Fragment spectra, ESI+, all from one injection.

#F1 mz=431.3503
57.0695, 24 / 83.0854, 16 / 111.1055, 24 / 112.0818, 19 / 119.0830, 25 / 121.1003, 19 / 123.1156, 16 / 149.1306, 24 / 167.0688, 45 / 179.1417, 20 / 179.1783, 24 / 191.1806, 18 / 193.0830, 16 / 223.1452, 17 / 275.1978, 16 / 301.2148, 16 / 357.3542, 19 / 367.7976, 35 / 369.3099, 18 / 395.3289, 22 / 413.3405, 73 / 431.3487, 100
Ion formula probably C28H47O3+. It comes off at 690 s.

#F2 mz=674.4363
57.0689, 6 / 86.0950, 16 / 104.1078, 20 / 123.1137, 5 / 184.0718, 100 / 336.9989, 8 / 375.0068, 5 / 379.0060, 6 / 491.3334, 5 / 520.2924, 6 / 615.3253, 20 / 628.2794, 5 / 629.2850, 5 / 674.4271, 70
Small ions: 104.1078 C5H14NO+, 57.0689 C4H9+. Often a marker: 104.1078 (choline); isomers are possible. It comes off at 692 s.

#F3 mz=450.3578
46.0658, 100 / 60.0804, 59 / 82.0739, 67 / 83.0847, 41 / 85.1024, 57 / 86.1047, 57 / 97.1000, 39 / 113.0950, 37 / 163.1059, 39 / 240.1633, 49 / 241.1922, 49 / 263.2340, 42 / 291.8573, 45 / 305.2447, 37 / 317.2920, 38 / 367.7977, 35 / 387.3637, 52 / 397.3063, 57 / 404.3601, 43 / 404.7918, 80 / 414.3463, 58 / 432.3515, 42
Ion formula probably C27H48NO4+. Another ion of the same compound would help confirm this. Much of the strong signal is not assigned to this ion. It comes off at 697 s.

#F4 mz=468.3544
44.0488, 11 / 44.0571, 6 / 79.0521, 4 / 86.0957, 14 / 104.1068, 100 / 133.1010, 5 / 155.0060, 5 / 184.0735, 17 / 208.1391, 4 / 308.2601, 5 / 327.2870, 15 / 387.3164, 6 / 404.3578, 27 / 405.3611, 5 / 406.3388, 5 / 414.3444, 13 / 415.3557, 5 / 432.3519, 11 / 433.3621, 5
Small ions: 104.1068 C5H14NO+, 86.0957 C5H12N+, 44.0488 C2H6N+. Often a marker: 104.1068 (choline); isomers are possible. It comes off at 687 s.

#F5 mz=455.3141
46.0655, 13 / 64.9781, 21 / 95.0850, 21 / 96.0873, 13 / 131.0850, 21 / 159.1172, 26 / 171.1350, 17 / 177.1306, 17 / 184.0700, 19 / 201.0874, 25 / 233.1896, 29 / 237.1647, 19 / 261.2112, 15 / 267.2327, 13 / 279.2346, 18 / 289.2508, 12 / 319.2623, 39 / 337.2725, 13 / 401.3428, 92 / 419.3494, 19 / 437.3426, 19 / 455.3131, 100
Ion formula probably C27H44NaO4+. Another ion of the same compound would help confirm this. It comes off at 698 s.

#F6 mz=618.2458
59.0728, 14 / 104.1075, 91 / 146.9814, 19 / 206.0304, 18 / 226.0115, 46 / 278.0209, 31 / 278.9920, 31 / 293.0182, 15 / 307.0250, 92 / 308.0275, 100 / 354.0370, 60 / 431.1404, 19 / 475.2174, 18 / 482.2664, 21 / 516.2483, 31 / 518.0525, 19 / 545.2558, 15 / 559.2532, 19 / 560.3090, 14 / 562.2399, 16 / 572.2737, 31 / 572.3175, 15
Small ions: 104.1075 C5H14NO+. Often a marker: 104.1075 (choline); isomers are possible. It comes off at 688 s.

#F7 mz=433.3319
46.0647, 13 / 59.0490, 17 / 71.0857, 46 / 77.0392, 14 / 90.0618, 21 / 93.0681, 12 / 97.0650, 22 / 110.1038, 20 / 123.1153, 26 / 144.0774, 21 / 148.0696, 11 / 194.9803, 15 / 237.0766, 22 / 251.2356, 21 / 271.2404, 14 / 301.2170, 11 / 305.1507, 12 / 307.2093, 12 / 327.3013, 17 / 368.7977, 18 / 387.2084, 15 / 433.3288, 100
Composition C27H45O4+; not identified further. It comes off at 698 s.

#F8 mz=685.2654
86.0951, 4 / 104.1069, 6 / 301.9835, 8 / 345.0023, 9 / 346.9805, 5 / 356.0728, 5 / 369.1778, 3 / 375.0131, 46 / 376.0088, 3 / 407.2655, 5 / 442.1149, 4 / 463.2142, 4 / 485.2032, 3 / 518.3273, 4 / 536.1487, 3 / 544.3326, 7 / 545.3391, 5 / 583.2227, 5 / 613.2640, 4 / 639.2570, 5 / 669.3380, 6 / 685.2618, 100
Mass differences fit CH2O2 to 639.2570. Small ions: 104.1069 C5H14NO+, 86.0951 C5H12N+. It comes off at 691 s.

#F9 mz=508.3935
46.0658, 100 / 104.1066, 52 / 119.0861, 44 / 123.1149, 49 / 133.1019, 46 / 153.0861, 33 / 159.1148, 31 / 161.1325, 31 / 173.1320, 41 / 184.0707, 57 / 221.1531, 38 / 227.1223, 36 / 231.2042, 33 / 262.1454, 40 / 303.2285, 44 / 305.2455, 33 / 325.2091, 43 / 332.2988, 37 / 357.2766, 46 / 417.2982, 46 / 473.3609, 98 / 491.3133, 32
Small ions: 173.1320 C13H17+, 161.1325 C12H17+, 133.1019 C10H13+, 119.0861 C9H11+, 104.1066 C5H14NO+, 46.0658 C2H8N+. Often a marker: 104.1066 (choline); isomers are possible. It comes off at 696 s.

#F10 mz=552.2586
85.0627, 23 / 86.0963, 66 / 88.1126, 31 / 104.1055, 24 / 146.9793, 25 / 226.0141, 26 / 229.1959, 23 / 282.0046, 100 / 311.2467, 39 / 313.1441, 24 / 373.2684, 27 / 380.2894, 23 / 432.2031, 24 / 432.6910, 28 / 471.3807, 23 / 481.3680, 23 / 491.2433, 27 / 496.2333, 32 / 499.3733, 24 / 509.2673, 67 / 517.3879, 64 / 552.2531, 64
Small ions: 88.1126 C5H14N+, 86.0963 C5H12N+. Often a marker: 86.0963 (leucine or isoleucine immonium); isomers are possible. It comes off at 686 s.

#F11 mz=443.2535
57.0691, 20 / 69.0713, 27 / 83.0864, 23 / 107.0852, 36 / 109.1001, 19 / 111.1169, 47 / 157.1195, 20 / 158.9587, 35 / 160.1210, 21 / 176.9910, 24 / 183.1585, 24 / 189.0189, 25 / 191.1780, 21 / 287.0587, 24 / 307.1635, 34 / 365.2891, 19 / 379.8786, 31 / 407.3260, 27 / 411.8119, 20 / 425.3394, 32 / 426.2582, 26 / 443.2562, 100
Small ions: 111.1169 C8H15+, 107.0852 C8H11+, 83.0864 C6H11+, 57.0691 C4H9+. It comes off at 696 s.

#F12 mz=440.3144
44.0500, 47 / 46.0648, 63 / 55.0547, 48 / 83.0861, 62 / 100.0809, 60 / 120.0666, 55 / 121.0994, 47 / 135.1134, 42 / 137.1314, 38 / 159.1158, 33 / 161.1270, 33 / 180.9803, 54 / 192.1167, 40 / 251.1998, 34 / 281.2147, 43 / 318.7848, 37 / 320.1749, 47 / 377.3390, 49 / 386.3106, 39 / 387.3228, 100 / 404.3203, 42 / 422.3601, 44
Small ions: 83.0861 C6H11+, 55.0547 C4H7+, 46.0648 C2H8N+, 44.0500 C2H6N+. It comes off at 694 s.

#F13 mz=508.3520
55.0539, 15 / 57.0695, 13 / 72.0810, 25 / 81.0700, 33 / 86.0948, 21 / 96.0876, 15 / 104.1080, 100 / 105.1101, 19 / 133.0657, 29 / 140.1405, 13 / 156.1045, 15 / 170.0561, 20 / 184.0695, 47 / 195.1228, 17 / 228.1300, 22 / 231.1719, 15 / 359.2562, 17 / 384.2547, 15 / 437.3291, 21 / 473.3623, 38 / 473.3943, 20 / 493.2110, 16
Small ions: 104.1080 C5H14NO+, 81.0700 C6H9+, 72.0810 C4H10N+, 57.0695 C4H9+, 55.0539 C4H7+. Often a marker: 104.1080 (choline); isomers are possible. It comes off at 689 s.

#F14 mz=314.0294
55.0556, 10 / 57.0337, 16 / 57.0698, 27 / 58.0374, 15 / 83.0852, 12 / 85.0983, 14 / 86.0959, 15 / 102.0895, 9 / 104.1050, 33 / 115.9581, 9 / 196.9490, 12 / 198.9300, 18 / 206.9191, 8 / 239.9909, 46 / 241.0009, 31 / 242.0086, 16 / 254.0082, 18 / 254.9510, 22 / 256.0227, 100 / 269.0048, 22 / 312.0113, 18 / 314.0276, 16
Mass differences fit C2H4O2 to 254.0082. Small ions: 86.0959 C5H12N+, 83.0852 C6H11+, 57.0698 C4H9+, 57.0337 C3H5O+. It comes off at 686 s.

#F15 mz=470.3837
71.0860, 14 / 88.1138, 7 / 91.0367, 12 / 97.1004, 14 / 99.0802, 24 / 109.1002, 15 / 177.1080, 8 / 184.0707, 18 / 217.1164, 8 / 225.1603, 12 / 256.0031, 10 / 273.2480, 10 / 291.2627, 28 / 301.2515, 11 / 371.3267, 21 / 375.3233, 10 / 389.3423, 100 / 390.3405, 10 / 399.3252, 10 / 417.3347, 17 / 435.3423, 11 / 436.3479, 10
Ion formula probably C27H52NO5+. Confidence 0.57. It comes off at 693 s.
Peak assignments: 71.0860 C5H11+; 97.1004 C7H13+; 99.0802 C6H11O+; 109.1002 C8H13+; 375.3233 C25H43O2+ (loss of C2H9NO3); 389.3423 C26H45O2+ (loss of CH7NO3); 399.3252 C27H43O2+ (loss of H9NO3); 417.3347 C27H45O3+ (loss of 2 H2O + NH3)

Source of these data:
Source: Homo sapiens
Instrument: 6545 Q-TOF LC/MS
Dose: 5 uL injection
Method: reversed-phase LC
Data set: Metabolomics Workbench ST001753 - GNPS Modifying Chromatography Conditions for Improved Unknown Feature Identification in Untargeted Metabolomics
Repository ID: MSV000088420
